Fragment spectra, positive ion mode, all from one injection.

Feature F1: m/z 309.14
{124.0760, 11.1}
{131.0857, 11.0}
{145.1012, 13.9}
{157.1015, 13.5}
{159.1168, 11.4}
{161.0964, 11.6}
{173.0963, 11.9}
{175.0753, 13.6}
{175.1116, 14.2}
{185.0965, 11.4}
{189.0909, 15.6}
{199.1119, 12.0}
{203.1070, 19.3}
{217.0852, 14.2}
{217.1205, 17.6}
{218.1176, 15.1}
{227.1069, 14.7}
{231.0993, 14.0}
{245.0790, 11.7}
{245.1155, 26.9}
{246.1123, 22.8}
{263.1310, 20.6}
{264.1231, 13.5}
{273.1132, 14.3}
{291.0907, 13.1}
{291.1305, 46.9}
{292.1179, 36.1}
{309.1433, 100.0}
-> By mass alone: 145.1012 C11H13+, 131.0857 C10H11+, 124.0760 C7H10NO+. RT = 231 s

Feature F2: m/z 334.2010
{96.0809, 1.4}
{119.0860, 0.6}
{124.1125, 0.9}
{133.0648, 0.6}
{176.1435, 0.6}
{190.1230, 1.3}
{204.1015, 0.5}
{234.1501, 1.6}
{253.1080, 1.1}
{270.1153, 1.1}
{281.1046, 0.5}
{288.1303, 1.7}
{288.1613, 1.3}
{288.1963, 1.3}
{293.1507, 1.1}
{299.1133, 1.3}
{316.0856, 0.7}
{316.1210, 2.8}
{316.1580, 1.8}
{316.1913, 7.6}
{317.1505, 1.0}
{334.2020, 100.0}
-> By mass alone: 124.1125 C8H14N+, 119.0860 C9H11+, 96.0809 C6H10N+. RT = 232 s

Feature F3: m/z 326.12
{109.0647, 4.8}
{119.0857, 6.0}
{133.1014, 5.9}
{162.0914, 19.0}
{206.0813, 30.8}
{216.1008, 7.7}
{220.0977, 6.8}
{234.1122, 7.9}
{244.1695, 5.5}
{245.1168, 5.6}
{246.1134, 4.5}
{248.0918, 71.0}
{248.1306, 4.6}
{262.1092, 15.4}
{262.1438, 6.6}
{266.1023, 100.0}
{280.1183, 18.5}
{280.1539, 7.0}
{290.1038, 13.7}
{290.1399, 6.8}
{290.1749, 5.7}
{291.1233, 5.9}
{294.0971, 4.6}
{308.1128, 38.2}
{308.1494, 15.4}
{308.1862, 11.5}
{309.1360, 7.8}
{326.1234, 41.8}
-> By mass alone: 133.1014 C10H13+, 119.0857 C9H11+. RT = 232 s

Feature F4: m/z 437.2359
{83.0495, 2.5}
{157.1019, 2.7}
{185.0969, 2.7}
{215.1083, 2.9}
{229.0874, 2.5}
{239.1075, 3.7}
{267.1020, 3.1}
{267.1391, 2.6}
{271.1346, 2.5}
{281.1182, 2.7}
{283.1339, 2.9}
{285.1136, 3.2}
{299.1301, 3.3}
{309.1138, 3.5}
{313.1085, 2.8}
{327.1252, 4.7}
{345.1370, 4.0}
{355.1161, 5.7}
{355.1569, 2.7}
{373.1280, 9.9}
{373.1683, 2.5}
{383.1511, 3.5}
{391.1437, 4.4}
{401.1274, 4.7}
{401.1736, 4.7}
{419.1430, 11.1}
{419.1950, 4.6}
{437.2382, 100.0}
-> By mass alone: 83.0495 C5H7O+. RT = 230 s

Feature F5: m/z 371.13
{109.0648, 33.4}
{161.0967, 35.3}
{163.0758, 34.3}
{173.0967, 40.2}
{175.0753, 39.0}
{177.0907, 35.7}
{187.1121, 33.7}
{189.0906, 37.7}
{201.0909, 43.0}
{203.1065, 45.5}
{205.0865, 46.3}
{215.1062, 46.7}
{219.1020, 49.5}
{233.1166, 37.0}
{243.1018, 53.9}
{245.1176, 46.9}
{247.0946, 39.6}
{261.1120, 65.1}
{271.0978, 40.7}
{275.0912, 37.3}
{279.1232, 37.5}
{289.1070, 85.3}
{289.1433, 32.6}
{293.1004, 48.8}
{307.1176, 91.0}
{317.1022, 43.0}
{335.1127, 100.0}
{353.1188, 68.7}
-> By mass alone: 109.0648 C7H9O+. RT = 232 s

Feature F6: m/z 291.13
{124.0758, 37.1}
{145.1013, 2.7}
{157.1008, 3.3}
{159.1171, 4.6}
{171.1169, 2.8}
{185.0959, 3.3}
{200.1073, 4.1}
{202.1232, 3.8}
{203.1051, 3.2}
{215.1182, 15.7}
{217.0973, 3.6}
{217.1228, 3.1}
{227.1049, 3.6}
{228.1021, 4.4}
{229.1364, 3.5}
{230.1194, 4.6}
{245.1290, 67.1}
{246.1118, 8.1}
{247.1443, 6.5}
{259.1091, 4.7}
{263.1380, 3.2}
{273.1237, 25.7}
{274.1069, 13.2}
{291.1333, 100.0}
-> By mass alone: 124.0758 C7H10NO+. RT = 233 s

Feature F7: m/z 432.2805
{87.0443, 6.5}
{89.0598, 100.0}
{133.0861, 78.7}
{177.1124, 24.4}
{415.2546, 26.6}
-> By mass alone: 133.0861 C6H13O3+, 89.0598 C4H9O2+, 87.0443 C4H7O2+. Often a marker: 133.0861 (polyethylene glycol unit), 89.0598 (polyethylene glycol unit); isomers are possible. RT = 230 s

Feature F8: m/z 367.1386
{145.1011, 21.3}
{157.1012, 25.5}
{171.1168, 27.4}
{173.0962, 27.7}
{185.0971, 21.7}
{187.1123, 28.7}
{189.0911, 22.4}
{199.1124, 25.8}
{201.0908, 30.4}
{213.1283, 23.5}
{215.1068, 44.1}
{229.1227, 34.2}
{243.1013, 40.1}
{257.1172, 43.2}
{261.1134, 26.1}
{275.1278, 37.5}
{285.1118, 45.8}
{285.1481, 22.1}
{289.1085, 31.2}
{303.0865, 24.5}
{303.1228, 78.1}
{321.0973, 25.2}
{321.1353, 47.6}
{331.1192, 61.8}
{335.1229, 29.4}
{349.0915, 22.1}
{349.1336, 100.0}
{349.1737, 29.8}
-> By mass alone: 171.1168 C13H15+, 145.1011 C11H13+. RT = 229 s

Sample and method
Source given for the study: environmental samples
Mass spectrometer: Q Exactive
Material: seawater dissolved organic matter
Latitude and longitude as deposited: 34.85 N, 121.46 W
Method: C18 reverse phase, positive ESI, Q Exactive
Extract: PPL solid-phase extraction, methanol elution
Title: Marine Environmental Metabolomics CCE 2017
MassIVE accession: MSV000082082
